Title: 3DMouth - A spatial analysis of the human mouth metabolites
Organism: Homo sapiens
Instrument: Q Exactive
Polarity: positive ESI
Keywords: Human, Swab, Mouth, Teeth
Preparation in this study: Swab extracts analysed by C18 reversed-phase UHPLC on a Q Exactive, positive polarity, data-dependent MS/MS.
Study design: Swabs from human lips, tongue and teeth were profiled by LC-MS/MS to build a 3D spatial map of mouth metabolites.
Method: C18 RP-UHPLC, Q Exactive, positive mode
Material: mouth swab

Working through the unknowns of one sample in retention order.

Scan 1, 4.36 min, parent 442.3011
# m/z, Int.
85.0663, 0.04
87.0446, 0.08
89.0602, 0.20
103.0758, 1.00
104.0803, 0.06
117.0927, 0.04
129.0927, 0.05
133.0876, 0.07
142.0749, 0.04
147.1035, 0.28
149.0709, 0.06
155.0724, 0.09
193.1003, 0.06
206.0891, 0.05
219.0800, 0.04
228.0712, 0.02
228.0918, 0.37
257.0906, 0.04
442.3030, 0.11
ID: Ion C20H44NO9+, likely [M+NH4]+ of C20H40O9; structure open. This scan alone may not settle the call. (p = 0.87).
Structure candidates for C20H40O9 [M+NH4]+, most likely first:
C=CCOCCOCCOCCOCCOCCOCCOCCOCCOC: 35%
COCCOCCOCCOCCOCCOCCOCCC(=O)OC(C)(C)C: 3%
something else: 62%
Peaks:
87.0446 C4H7O2+
89.0602 C4H9O2+
103.0758 C5H11O2+
442.3030 precursor

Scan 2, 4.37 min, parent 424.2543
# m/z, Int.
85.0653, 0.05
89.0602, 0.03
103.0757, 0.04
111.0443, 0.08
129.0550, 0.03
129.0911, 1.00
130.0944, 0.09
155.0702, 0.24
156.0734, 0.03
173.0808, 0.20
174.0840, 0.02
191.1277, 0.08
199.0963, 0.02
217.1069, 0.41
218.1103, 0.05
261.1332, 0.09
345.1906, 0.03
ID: Ion C19H38NO9+, likely [M+NH4]+ of C19H34O9; structure open. (p = 0.87).
Peaks:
85.0653 C5H9O+
103.0757 C5H11O2+
111.0443 C6H7O2+
129.0911 C7H13O2+
173.0808 C8H13O4+
191.1277 C9H19O4+
217.1069 C10H17O5+
261.1332 C12H21O6+ loss of C7H17NO3

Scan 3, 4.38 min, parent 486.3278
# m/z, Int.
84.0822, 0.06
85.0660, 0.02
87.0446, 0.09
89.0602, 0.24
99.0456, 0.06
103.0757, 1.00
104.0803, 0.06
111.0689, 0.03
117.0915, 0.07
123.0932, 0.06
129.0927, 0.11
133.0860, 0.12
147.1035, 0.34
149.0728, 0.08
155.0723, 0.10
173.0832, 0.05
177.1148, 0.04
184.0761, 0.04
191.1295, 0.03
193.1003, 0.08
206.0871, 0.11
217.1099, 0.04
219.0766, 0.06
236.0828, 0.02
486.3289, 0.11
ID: [M+NH4]+ of C22H44O10; best candidate, uncertain: C=CCOCCOCCOCCOCCOCCOCCOCCOCCOCCOC. This scan alone may not settle the call. (p = 0.56).
Structure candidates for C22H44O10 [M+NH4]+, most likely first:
C=CCOCCOCCOCCOCCOCCOCCOCCOCCOCCOC: 56%
something else: 44%
Peaks:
87.0446 C4H7O2+
89.0602 C4H9O2+
103.0757 C5H11O2+
117.0915 C6H13O2+
133.0860 C6H13O3+
184.0761 C12H10NO+
486.3289 precursor

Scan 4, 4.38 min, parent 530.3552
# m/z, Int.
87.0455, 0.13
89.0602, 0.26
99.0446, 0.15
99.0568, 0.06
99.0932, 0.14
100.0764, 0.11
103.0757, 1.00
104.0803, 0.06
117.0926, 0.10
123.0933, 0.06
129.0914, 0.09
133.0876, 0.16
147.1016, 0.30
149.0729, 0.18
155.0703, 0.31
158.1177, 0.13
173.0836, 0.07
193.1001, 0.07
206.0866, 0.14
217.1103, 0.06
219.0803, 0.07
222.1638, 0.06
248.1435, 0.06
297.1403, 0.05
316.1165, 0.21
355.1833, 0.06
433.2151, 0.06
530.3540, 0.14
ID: Tentative composition C24H52NO11+. (p = 0.65).
Peaks:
89.0602 C4H9O2+
99.0446 C5H7O2+
103.0757 C5H11O2+
129.0914 C7H13O2+
147.1016 C7H15O3+
158.1177 C8H16NO2+
219.0803 C16H11O+
248.1435 C18H18N+
530.3540 precursor

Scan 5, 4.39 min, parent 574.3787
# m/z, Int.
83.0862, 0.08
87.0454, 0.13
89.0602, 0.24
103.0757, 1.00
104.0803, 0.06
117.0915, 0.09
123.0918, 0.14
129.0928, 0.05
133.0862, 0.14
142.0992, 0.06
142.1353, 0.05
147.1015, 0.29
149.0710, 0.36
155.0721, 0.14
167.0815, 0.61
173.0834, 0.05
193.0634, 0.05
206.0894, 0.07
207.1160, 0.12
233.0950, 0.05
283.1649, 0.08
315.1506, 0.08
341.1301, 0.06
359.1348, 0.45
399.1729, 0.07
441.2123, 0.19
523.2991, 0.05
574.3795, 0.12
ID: Ion C26H56NO12+, likely [M+NH4]+ of C26H52O12; structure open.

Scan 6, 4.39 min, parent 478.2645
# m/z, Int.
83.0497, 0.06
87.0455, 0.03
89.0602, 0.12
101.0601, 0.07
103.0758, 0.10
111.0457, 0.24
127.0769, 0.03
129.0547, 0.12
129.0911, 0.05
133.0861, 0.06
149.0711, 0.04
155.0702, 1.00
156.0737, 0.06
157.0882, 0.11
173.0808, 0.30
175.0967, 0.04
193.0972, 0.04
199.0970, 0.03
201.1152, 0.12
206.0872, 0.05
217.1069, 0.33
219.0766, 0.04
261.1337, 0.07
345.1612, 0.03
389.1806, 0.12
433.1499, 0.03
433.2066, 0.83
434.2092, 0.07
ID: Ion C22H40NO10+, likely [M+NH4]+ of C22H36O10; structure open. This scan alone may not settle the call. (p = 0.82).
Peaks:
83.0497 C5H7O+
89.0602 C4H9O2+
101.0601 C5H9O2+
103.0758 C5H11O2+
129.0547 C6H9O3+
129.0911 C7H13O2+
133.0861 C6H13O3+
157.0882 C11H11N+•
173.0808 C8H13O4+
175.0967 C8H15O4+
201.1152 C13H15NO+•
217.1069 C10H17O5+
261.1337 C12H21O6+
389.1806 C18H29O9+ loss of C4H11NO
433.2066 C20H33O10+ loss of C2H7N

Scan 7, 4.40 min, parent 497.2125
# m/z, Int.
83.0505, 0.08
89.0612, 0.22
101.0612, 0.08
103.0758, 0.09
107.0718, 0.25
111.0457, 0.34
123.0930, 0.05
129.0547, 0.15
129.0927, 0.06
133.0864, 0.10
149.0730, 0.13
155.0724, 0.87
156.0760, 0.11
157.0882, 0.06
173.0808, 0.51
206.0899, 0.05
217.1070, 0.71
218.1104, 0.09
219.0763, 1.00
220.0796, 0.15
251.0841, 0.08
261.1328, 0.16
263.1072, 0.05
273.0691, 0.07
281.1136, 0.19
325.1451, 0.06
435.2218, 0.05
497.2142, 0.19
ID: Probably not a sample metabolite as such: magnesium adduct ion, MgC17H37N4O9S+. (p = 0.82)

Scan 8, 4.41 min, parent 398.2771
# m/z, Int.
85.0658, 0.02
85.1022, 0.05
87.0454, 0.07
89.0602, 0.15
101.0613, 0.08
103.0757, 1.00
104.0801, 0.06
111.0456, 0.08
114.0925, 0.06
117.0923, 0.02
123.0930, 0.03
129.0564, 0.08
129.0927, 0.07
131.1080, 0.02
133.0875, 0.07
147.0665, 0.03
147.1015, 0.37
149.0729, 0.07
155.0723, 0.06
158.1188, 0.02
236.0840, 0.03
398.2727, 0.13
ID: Low-mass fragments fit 103.0757 C5H11O2+, 89.0602 C4H9O2+. Often a marker: 89.0602 (polyethylene glycol unit); isomers are possible.

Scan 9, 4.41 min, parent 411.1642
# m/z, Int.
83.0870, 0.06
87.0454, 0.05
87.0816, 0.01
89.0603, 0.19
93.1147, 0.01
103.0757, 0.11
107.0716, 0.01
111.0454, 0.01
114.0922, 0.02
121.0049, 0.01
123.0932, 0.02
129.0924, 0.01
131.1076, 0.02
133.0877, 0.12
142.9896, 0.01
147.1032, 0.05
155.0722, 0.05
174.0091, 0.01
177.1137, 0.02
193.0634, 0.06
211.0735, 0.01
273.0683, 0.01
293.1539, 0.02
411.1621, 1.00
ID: Tentative composition C18H28NaO9+. Another ion of the same compound would help confirm this.

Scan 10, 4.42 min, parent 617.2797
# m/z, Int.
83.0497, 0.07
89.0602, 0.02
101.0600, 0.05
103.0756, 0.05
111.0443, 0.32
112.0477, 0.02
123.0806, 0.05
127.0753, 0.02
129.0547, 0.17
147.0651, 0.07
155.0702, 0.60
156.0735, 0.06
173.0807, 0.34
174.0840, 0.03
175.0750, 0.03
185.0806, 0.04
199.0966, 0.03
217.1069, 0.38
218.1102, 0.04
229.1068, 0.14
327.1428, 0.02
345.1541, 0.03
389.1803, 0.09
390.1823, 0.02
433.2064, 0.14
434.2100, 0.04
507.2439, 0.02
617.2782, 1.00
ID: Ion C27H46NaO14+, likely [M+Na]+ of C27H46O14; structure open. Another ion of the same compound would help confirm this. (p = 0.73).
Peaks:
83.0497 C5H7O+
101.0600 C5H9O2+
103.0756 C5H11O2+
111.0443 C6H7O2+
123.0806 C8H11O+
129.0547 C6H9O3+
147.0651 C6H11O4+
173.0807 C8H13O4+
175.0750 C11H11O2+
185.0806 C9H13O4+
199.0966 C10H15O4+
217.1069 C10H17O5+
229.1068 C11H17O5+
617.2782 precursor

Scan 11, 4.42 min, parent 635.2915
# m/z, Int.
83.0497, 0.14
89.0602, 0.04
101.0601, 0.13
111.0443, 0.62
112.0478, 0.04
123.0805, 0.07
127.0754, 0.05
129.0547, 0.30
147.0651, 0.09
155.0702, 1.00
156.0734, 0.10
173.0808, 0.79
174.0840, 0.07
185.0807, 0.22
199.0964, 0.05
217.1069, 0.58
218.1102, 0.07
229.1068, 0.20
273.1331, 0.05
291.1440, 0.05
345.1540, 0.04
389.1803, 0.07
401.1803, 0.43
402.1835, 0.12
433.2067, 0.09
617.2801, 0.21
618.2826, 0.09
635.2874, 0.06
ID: Ion C29H47O15+, likely [M+H]+ of C29H46O15; structure open. (p = 0.86).
Peaks:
83.0497 C5H7O+
89.0602 C4H9O2+
101.0601 C5H9O2+
111.0443 C6H7O2+
123.0805 C8H11O+
127.0754 C7H11O2+
129.0547 C6H9O3+
147.0651 C6H11O4+
173.0808 C8H13O4+
185.0807 C9H13O4+
199.0964 C10H15O4+
217.1069 C10H17O5+
229.1068 C11H17O5+
273.1331 C13H21O6+
291.1440 C13H23O7+
389.1803 C18H29O9+
401.1803 C19H29O9+
433.2067 C20H33O10+
617.2801 C29H45O14+ loss of H2O
635.2874 precursor

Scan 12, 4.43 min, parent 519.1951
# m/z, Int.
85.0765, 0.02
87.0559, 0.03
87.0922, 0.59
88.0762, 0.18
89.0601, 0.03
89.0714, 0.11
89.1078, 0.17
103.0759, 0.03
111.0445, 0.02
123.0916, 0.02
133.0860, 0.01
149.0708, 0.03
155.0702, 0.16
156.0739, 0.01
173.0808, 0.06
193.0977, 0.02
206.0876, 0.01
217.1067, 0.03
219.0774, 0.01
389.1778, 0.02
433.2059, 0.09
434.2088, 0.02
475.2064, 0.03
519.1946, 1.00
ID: Low-mass fragments fit 103.0759 C5H11O2+, 89.1078 C4H13N2+, 89.0714 C3H9N2O+, 88.0762 C4H10NO+, 87.0922 C4H11N2+, 87.0559 C3H7N2O+. Candidate ion formulas, none certain: C29H31N2O5S+, score 0.11.

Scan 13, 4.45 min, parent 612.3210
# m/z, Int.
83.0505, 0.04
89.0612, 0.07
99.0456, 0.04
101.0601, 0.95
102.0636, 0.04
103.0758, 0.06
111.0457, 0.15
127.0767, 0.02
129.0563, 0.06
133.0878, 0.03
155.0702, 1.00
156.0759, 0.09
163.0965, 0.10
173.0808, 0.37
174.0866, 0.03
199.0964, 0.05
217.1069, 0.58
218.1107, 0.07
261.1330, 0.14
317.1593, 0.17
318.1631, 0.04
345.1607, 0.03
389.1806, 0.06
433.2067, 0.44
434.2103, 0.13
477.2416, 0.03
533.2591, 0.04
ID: Ion C27H50NO14+, likely [M+NH4]+ of C27H46O14; structure open. (p = 0.81).
Peaks:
101.0601 C5H9O2+
103.0758 C5H11O2+
163.0965 C7H15O4+
173.0808 C8H13O4+
199.0964 C10H15O4+
217.1069 C10H17O5+
261.1330 C12H21O6+
317.1593 C15H25O7+
389.1806 C18H29O9+
433.2067 C20H33O10+ loss of C7H17NO4
533.2591 C25H41O12+ loss of C2H9NO2

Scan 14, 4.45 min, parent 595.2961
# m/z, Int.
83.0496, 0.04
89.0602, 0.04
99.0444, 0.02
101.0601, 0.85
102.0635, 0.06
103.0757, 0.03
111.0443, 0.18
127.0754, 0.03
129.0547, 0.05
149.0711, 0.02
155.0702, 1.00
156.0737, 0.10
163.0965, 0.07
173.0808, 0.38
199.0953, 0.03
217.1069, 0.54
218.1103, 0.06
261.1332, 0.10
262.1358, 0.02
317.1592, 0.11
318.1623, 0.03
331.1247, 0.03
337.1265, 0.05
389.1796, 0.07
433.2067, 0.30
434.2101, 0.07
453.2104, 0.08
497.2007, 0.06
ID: Ion C27H47O14+, likely [M+H]+ of C27H46O14; structure open. (p = 0.82).
Peaks:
83.0496 C5H7O+
89.0602 C4H9O2+
101.0601 C5H9O2+
111.0443 C6H7O2+
129.0547 C6H9O3+
163.0965 C7H15O4+
173.0808 C8H13O4+
217.1069 C10H17O5+
261.1332 C12H21O6+
317.1592 C15H25O7+
433.2067 C20H33O10+ loss of C7H14O4
497.2007 C24H33O11+ loss of C3H14O3

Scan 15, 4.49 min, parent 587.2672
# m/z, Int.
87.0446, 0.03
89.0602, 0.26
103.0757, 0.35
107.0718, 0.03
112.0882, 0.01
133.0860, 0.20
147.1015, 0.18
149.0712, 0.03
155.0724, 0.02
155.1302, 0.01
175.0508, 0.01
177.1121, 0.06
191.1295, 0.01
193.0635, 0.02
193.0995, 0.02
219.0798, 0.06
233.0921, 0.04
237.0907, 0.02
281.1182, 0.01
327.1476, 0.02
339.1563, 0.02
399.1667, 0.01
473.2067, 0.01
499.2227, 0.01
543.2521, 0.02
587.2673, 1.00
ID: Tentative composition C26H44NaO13+. Another ion of the same compound would help confirm this. (p = 0.51).
Peaks:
87.0446 C4H7O2+
89.0602 C4H9O2+
103.0757 C5H11O2+
133.0860 C6H13O3+
147.1015 C7H15O3+
177.1121 C8H17O4+
237.0907 C16H13O2+
587.2673 precursor

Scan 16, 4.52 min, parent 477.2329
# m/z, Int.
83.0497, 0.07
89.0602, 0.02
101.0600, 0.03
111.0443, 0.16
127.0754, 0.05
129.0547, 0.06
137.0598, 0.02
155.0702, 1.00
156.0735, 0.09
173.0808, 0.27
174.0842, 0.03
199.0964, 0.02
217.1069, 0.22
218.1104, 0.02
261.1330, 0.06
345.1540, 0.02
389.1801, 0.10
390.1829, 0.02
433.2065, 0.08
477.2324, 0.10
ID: Ion C22H37O11+, likely [M+H]+ of C22H36O11; structure open. (p = 0.79).
Structure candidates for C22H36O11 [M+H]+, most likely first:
O=C1CCCCC(=O)OCCOCCOC(=O)CCCCC(=O)OCCOCCOCCO1 (in silico): 20%
something else: 80%
Peaks:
83.0497 C5H7O+
111.0443 C6H7O2+
127.0754 C7H11O2+
129.0547 C6H9O3+
173.0808 C8H13O4+
217.1069 C10H17O5+
261.1330 C12H21O6+
389.1801 C18H29O9+ loss of C4H8O2
433.2065 C20H33O10+ loss of C2H4O
477.2324 precursor

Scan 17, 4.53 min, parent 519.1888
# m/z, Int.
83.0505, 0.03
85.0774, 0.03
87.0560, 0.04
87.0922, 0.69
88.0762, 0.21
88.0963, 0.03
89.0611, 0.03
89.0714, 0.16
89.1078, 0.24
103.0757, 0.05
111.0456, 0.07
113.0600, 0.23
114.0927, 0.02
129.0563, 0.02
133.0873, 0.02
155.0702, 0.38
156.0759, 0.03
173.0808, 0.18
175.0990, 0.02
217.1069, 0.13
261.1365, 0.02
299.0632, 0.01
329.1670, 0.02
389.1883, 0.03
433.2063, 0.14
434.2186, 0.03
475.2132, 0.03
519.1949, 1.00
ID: Low-mass fragments fit 113.0600 C6H9O2+, 103.0757 C5H11O2+, 89.1078 C4H13N2+, 89.0714 C3H9N2O+, 88.0762 C4H10NO+, 87.0922 C4H11N2+, 87.0560 C3H7N2O+.

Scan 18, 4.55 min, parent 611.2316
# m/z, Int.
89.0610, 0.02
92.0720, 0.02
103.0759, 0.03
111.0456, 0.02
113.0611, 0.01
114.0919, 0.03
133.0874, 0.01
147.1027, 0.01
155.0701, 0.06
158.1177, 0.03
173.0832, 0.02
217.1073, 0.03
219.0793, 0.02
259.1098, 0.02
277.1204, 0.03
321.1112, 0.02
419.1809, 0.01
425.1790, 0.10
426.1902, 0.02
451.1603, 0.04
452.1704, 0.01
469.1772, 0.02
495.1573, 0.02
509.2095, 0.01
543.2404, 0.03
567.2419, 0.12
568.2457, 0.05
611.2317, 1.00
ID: Precursor loses CO2 to 567.2419. Low-mass fragments fit 147.1027 C7H15O3+, 114.0919 C6H12NO+, 103.0759 C5H11O2+.

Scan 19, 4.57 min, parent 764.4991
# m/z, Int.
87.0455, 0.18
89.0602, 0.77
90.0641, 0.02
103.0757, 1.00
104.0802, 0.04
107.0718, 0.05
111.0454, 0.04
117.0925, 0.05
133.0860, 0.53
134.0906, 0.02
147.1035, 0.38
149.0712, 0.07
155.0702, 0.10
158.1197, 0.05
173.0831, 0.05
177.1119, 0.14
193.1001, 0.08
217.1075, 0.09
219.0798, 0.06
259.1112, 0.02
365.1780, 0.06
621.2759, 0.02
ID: Low-mass fragments fit 103.0757 C5H11O2+, 89.0602 C4H9O2+. Often a marker: 89.0602 (polyethylene glycol unit); isomers are possible.
